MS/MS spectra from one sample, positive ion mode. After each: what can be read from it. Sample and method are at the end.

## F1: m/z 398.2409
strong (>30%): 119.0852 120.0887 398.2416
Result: Tentative composition C21H33N3NaO3+. This ion alone may not settle the call. The spectrum may be mixed. RT 1.1 min. CE 30.
Peak formulas, by exact mass: 398.2416 C21H33N3NaO3+ (precursor); 119.0852 C9H11+

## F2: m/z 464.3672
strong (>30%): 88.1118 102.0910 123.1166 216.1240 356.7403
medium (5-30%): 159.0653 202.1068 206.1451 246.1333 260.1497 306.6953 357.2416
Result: Low-mass fragments fit 159.0653 C7H11O4+, 123.1166 C9H15+, 102.0910 C5H12NO+, 88.1118 C5H14N+. No formula scored well. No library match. The spectrum may be mixed. RT 1.2 min. CE 30.

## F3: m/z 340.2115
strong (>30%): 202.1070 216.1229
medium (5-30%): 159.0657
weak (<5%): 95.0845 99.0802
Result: Tentative composition C18H30NO5+. The spectrum may be mixed. RT 1.1 min. CE 30.
Peak formulas, by exact mass: 216.1229 C10H18NO4+ (loss of C8H12O); 202.1070 C9H16NO4+ (loss of C9H14O); 159.0657 C7H11O4+ (loss of C11H19NO); 99.0802 C6H11O+; 95.0845 C7H11+

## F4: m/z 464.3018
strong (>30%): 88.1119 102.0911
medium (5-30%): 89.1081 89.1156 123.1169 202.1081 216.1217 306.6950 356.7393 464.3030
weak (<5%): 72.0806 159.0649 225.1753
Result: Low-mass fragments fit 123.1169 C9H15+, 102.0911 C5H12NO+, 88.1119 C5H14N+. No formula scored well. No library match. The spectrum may be mixed. RT 1.1 min. CE 30.

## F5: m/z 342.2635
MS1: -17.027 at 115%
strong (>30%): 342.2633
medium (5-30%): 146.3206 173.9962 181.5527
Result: Tentative composition C19H36NO4+. This scan alone may not settle the call. RT 1.1 min. CE 30.

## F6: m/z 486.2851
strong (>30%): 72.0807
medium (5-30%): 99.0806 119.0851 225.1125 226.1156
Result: Low-mass fragments fit 119.0851 C9H11+, 99.0806 C6H11O+, 72.0807 C4H10N+. No formula scored well. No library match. The spectrum may be mixed. RT 1.2 min. CE 30.

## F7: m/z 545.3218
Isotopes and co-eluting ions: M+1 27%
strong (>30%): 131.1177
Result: Low-mass fragments fit 131.1177 C6H15N2O+. Candidate ion formulas, none certain: C30H45N2O7+ (68% of fragment height); C22H49N4O9S+ (76% of fragment height). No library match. RT 1.1 min. CE 30.

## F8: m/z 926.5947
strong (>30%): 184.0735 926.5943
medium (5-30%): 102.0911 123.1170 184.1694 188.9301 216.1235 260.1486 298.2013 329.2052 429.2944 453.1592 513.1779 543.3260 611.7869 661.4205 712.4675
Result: Low-mass fragments fit 123.1170 C9H15+, 102.0911 C5H12NO+. No formula scored well. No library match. RT 1.2 min. CE 30.

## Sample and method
Mass spectrometer: Thermo Orbitrap ID-X Tribrid
This injection: method: positive mode lipidomics, C18; run type: pooled QC; chromatography: Reversed phase; Thermo Accucore Vanquish C18+ UHPLC (100 x 2.1mm, 1.5um); material: Worms
Title: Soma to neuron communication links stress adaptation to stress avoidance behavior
